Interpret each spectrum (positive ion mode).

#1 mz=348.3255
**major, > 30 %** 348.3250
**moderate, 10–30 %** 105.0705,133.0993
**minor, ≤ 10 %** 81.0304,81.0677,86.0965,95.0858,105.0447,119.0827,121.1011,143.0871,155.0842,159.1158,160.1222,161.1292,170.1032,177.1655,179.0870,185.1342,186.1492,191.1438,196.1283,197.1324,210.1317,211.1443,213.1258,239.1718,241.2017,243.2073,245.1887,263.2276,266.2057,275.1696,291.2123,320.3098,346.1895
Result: Ion formula C23H42NO+; adduct and structure open. This scan alone may not settle the call. tR 7.6 min.

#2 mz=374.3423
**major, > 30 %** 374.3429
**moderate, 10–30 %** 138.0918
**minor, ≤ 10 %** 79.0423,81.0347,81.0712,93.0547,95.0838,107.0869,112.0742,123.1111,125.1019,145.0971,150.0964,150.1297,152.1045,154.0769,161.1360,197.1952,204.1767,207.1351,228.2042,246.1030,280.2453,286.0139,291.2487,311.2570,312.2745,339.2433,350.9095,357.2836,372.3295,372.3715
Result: By mass alone: 145.0971 C6H13N2O2+, 93.0547 C3H9O3+. tR 7.7 min.

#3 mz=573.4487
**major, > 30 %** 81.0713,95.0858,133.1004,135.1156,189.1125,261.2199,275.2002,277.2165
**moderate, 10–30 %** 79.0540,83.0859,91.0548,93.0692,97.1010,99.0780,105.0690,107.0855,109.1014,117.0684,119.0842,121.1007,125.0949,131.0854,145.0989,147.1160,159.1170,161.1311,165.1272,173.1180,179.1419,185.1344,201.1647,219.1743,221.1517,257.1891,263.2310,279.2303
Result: Likely formula C36H60O5 ([M+H]+, ion C36H61O5+). Confidence 0.75. tR 7.7 min.
Fragment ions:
  79.0540: C6H7+
  83.0859: C6H11+
  91.0548: C7H7+
  93.0692: C7H9+
  95.0858: C7H11+
  97.1010: C7H13+
  105.0690: C8H9+
  107.0855: C8H11+
  109.1014: C8H13+
  121.1007: C9H13+
  125.0949: C8H13O+
  131.0854: C10H11+
  133.1004: C10H13+
  135.1156: C10H15+
  147.1160: C11H15+
  159.1170: C12H15+
  161.1311: C12H17+
  165.1272: C11H17O+
  179.1419: C12H19O+
  189.1125: C9H17O4+
  219.1743: C15H23O+
  257.1891: C18H25O+
  261.2199: C18H29O+
  275.2002: C18H27O2+
  277.2165: C18H29O2+
  279.2303: C18H31O2+

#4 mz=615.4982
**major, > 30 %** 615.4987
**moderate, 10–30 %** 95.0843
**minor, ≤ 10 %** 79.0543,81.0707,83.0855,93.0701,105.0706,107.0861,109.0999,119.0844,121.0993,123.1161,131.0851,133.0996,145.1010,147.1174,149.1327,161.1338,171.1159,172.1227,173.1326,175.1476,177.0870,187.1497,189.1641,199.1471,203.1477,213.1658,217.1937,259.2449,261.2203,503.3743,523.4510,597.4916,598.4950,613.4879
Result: Ion formula probably C39H67O5+. Confidence 0.89. tR 7.8 min.
Fragment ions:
  79.0543: C6H7+
  83.0855: C6H11+
  93.0701: C7H9+
  95.0843: C7H11+
  105.0706: C8H9+
  107.0861: C8H11+
  119.0844: C9H11+
  123.1161: C9H15+
  131.0851: C10H11+
  145.1010: C11H13+
  147.1174: C11H15+
  149.1327: C11H17+
  171.1159: C13H15+
  173.1326: C13H17+
  175.1476: C13H19+
  189.1641: C14H21+
  199.1471: C15H19+
  217.1937: C16H25+
  261.2203: C18H29O+
  523.4510: C36H59O2+ (loss of C3H8O3)
  598.4950: C39H66O4+•
  615.4987: C39H67O5+ (precursor)

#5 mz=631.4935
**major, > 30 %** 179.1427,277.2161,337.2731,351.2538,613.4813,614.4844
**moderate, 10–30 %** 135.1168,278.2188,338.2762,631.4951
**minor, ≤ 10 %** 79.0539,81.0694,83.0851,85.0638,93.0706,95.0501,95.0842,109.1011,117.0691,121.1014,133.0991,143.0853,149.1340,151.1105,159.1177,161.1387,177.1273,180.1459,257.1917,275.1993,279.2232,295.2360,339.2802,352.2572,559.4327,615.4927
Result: Ion formula probably C39H67O6+. tR 7.9 min.
Fragment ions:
  81.0694: C6H9+
  93.0706: C7H9+
  121.1014: C9H13+
  135.1168: C10H15+
  151.1105: C10H15O+
  179.1427: C12H19O+
  277.2161: C18H29O2+
  337.2731: C21H37O3+
  613.4813: C39H65O5+ (loss of H2O)
  631.4951: C39H67O6+ (precursor)

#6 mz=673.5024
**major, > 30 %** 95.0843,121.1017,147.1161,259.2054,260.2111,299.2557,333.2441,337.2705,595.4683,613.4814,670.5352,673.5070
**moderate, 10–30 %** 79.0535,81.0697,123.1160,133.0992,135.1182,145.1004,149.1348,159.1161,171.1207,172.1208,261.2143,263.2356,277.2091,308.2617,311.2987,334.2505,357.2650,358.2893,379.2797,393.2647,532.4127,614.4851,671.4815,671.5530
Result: Neutral losses: C2H4O2 to 613.4814. By mass alone: 159.1161 C12H15+, 147.1161 C11H15+, 145.1004 C11H13+, 123.1160 C9H15+, 81.0697 C6H9+, 79.0535 C6H7+. tR 8.0 min.

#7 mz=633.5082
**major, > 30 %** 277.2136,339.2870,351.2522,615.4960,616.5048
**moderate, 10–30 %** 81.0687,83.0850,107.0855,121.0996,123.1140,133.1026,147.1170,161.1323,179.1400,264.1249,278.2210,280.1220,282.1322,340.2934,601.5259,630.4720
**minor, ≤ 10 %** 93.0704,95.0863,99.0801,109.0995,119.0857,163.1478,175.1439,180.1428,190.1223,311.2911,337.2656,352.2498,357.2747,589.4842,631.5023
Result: Ion formula probably C39H69O6+. tR 8.3 min.
Fragment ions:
  81.0687: C6H9+
  83.0850: C6H11+
  93.0704: C7H9+
  99.0801: C6H11O+
  107.0855: C8H11+
  119.0857: C9H11+
  147.1170: C11H15+
  161.1323: C12H17+
  163.1478: C12H19+
  339.2870: C21H39O3+
  351.2522: C21H35O4+
  615.4960: C39H67O5+ (loss of H2O)
  616.5048: C39H68O5+•

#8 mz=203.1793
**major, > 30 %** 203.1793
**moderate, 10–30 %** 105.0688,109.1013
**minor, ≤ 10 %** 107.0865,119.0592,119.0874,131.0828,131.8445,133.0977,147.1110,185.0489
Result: Ion formula C15H23+; adduct and structure open. tR 8.5 min.

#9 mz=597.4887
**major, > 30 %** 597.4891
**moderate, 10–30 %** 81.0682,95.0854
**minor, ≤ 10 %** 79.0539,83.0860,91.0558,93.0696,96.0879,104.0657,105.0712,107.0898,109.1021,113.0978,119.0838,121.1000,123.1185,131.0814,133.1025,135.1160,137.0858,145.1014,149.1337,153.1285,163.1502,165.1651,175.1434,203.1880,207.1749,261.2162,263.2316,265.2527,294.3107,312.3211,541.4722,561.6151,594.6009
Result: By mass alone: 145.1014 C11H13+, 135.1160 C10H15+, 131.0814 C5H11N2O2+, 95.0854 C7H11+, 93.0696 C7H9+, 83.0860 C6H11+, 79.0539 C6H7+. tR 8.8 min.

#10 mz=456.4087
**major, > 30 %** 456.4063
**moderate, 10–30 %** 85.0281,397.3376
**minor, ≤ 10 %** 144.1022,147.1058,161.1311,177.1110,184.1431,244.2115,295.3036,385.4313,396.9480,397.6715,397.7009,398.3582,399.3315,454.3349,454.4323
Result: By mass alone: 144.1022 C7H14NO2+, 85.0281 C4H5O2+. tR 9.5 min.

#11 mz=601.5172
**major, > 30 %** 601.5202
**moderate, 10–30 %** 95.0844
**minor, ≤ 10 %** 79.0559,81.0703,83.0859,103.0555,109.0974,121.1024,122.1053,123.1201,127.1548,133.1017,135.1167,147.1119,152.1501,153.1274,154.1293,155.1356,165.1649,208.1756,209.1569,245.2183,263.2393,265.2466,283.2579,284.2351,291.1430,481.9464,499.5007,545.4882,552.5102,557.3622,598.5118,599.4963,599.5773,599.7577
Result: Ion formula probably C39H69O4+. tR 9.5 min.

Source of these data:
Organism: Homo sapiens
Mass spectrometer: maXis
Run details: material: feces (swab extract); extract: 90% ethanol; method: RP C18 LC-MS/MS positive, maXis qTOF
Study: AMG 500 antibiotics 09222016
